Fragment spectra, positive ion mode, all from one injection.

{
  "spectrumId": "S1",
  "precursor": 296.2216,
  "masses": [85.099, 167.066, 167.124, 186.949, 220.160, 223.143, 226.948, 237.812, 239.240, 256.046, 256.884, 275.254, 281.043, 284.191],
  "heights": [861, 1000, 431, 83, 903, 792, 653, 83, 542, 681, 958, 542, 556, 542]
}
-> Ion formula probably C17H30NO3+. A better scan would help confirm this. Much of the strong signal is not assigned to this ion. Eluted at 5.8 min.

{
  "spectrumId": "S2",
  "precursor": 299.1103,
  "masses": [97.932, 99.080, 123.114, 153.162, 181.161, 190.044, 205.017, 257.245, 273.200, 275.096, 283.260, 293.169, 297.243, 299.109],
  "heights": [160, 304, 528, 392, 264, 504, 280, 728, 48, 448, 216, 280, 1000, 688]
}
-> Composition C12H20NaO7+; not identified further. This ion alone may not settle the call. Much of the strong signal is not assigned to this ion. Eluted at 5.2 min.

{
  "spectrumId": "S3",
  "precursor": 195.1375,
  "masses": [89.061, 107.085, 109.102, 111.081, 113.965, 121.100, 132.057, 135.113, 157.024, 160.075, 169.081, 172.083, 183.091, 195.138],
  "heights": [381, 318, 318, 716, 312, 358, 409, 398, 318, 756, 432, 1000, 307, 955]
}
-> Ion formula probably C12H19O2+. Possibly formed in the source. Much of the strong signal is not assigned to this ion. Eluted at 5.3 min.

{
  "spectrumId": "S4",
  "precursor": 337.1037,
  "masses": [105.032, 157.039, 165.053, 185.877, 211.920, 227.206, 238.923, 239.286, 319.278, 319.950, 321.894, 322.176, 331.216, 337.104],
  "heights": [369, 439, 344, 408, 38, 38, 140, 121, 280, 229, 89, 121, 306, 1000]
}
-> Ion formula probably C18H18NaO5+. This ion alone may not settle the call. Eluted at 5.8 min.

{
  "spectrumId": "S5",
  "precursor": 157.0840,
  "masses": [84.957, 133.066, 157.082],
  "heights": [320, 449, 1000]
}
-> Ion formula probably C6H14NaO3+. This ion alone may not settle the call. Eluted at 4.9 min.

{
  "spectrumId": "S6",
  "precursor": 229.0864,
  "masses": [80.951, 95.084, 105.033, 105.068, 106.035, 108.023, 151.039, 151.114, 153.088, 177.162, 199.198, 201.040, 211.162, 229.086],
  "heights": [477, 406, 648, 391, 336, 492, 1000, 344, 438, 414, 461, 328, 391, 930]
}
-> Tentatively oxybenzone, COc1ccc(C(=O)c2ccccc2)c(O)c1 or a related isomer (C14H12O3, [M+H]+). Eluted at 4.8 min.

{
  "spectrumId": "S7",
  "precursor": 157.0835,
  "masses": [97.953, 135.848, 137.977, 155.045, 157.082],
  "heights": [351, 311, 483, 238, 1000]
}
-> Ion formula probably C6H14NaO3+. This ion alone may not settle the call. Eluted at 4.9 min.

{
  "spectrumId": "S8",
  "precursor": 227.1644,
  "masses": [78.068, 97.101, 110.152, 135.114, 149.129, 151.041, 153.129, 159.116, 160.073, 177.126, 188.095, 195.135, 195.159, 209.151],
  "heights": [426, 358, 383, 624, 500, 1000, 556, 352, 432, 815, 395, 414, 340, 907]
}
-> Composition C13H23O3+; not identified further. Much of the strong signal is not assigned to this ion. Eluted at 5.5 min.

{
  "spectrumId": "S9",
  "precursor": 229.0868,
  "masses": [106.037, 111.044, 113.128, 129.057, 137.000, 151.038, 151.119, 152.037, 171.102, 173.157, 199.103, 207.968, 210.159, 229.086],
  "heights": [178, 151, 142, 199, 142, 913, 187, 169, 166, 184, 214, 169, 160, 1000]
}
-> Composition C14H13O3+; not identified further. A better scan would help confirm this. Eluted at 5.6 min.

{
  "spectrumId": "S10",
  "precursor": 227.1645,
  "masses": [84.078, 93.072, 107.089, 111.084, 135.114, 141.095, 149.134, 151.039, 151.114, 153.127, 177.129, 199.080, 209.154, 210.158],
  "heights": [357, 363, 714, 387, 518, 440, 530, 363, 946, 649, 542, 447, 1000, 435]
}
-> Composition C13H23O3+; not identified further. Much of the strong signal is not assigned to this ion. Eluted at 5.5 min.

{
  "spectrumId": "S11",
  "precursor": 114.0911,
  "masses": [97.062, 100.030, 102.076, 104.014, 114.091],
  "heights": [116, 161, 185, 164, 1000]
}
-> Ion formula probably C6H12NO+. Eluted at 4.9 min.

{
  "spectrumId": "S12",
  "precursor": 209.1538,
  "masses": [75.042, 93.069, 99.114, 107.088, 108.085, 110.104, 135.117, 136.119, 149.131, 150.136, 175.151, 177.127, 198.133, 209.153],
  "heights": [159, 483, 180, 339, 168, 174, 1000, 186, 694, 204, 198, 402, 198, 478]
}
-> Composition C13H21O2+; not identified further. (p = 0.99). Eluted at 5.3 min.
Chance of each structure for C13H22O3 [M+H-H2O]+: Methyl dihydrojasmonate, CCCCCC1C(=O)CCC1CC(=O)OC, p=0.29 | Methyl cucurbate, CCC=CCC1C(O)CCC1CC(=O)OC, p=0.03 | other, p=0.68
Assigned peaks: 209.153 = C13H21O2+ (precursor) | 177.127 = C12H17O+ (loss of CH4O) | 149.131 = C11H17+ (loss of C2H4O2) | 135.117 = C10H15+ (loss of C3H6O2) | 93.069 = C7H9+

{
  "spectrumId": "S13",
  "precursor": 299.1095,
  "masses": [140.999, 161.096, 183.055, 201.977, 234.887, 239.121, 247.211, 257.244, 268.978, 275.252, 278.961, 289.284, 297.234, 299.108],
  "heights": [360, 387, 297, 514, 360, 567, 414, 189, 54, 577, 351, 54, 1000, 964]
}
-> Ion formula probably C12H20NaO7+. This ion alone may not settle the call. Much of the strong signal is not assigned to this ion. Eluted at 5.2 min.

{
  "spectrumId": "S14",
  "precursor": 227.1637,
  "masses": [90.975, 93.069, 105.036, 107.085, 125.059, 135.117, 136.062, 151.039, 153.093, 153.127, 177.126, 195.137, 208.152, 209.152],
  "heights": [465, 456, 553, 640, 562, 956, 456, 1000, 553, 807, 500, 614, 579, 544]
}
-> Composition C13H23O3+; not identified further. Much of the strong signal is not assigned to this ion. Eluted at 5.8 min.

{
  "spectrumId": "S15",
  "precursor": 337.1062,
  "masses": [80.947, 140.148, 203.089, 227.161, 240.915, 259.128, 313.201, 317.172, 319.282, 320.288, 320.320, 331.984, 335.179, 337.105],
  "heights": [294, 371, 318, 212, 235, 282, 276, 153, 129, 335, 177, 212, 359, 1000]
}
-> Ion formula probably C18H18NaO5+. This ion alone may not settle the call. Much of the strong signal is not assigned to this ion. Eluted at 5.8 min.

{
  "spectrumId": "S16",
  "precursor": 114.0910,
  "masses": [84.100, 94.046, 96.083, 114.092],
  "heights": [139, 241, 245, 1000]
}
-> Ion formula probably C6H12NO+. Eluted at 5.1 min.

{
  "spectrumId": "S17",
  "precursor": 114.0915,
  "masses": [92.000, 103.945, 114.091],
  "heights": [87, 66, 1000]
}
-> Ion formula probably C6H12NO+. A better scan would help confirm this. Eluted at 4.7 min.

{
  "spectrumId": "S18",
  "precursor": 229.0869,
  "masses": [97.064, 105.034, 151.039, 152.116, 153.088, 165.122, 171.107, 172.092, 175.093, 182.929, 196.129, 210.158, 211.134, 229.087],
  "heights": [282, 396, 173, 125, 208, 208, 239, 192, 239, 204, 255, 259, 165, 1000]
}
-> Ion formula probably C14H13O3+. A better scan would help confirm this. Much of the strong signal is not assigned to this ion. Eluted at 5.8 min.

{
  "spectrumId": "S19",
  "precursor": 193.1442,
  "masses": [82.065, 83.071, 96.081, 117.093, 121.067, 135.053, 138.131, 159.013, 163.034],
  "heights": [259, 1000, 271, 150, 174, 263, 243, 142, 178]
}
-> By mass alone: 96.081 C6H10N+, 82.065 C5H8N+. Eluted at 4.8 min.

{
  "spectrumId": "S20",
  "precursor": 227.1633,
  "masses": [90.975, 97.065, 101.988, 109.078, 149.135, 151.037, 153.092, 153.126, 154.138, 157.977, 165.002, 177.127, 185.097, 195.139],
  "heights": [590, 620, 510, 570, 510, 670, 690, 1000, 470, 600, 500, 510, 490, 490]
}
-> Ion formula probably C13H23O3+. Much of the strong signal is not assigned to this ion. Eluted at 5.6 min.

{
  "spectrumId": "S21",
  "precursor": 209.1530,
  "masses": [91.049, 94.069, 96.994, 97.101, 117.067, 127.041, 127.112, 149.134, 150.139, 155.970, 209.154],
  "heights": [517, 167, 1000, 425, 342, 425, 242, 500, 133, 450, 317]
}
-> Composition C13H21O2+; not identified further. A better scan would help confirm this. Much of the strong signal is not assigned to this ion. Eluted at 5.5 min.

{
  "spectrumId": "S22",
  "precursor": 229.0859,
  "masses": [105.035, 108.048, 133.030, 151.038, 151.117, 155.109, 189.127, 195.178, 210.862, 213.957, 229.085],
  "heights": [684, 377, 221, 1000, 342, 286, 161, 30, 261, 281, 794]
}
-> Tentatively oxybenzone, COc1ccc(C(=O)c2ccccc2)c(O)c1 (C14H12O3, [M+H]+). (p = 0.56). Eluted at 4.8 min.
Chance of each structure for C14H12O3 [M+H]+: oxybenzone, COc1ccc(C(=O)c2ccccc2)c(O)c1, p=0.56 | other, p=0.44
Assigned peaks: 229.085 = C14H13O3+ (precursor) | 151.038 = C8H7O3+ (loss of C6H6) | 133.030 = C8H5O2+ (loss of C6H8O) | 105.035 = C7H5O+

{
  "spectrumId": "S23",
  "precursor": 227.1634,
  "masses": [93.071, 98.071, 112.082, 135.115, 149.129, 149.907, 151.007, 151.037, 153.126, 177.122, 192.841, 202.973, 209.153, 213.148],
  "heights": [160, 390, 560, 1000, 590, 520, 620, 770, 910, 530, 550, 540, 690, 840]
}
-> Mass differences fit H2O to 209.153. By mass alone: 93.071 C7H9+. Eluted at 5.7 min.

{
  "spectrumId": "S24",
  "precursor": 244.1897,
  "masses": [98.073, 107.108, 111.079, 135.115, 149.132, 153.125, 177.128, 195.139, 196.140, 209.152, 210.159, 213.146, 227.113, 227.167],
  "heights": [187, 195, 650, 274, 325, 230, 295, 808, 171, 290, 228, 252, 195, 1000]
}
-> Ion formula probably C13H26NO3+. Eluted at 5.3 min.

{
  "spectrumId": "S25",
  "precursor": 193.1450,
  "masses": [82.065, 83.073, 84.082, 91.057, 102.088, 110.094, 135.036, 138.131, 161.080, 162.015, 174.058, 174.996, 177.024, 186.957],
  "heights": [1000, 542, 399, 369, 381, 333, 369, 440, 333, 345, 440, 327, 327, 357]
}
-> By mass alone: 82.065 C5H8N+. Eluted at 4.9 min.

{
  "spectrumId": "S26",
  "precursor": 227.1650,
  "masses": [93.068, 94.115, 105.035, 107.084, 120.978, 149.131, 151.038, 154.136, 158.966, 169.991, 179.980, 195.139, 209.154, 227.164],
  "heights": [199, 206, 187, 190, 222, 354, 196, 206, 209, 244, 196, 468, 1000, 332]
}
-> Composition C13H23O3+; not identified further. Eluted at 5.6 min.

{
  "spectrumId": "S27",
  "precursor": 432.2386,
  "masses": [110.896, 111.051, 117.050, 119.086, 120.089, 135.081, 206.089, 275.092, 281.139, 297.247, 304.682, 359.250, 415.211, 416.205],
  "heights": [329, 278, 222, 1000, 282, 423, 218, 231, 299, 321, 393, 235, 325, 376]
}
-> Ion formula probably C24H34NO6+. (p = 0.54). Eluted at 5.4 min.
Assigned peaks: 416.205 = C23H30NO6+ (loss of CH4) | 415.211 = C24H31O6+ (loss of NH3) | 281.139 = C15H21O5+ | 275.092 = C15H15O5+ | 135.081 = C9H11O+ | 119.086 = C9H11+

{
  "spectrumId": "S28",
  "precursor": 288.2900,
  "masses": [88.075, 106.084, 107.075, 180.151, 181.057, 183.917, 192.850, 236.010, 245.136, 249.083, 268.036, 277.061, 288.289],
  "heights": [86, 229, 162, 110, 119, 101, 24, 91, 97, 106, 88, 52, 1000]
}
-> Ion formula probably C17H38NO2+. Eluted at 5.0 min.

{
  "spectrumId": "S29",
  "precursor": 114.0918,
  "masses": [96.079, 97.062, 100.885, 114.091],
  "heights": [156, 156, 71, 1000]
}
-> C6H12NO+; most likely C6H11NO as [M+H]+. No structure assigned. Eluted at 5.2 min.

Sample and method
Organism listed for the study: Homo sapiens
MS platform: maXis
Preparation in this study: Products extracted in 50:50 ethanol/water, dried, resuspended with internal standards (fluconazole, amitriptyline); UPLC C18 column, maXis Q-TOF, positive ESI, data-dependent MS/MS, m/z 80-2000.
Method: UPLC-Q-TOF maXis positive mode
Material: personal beauty product
Title: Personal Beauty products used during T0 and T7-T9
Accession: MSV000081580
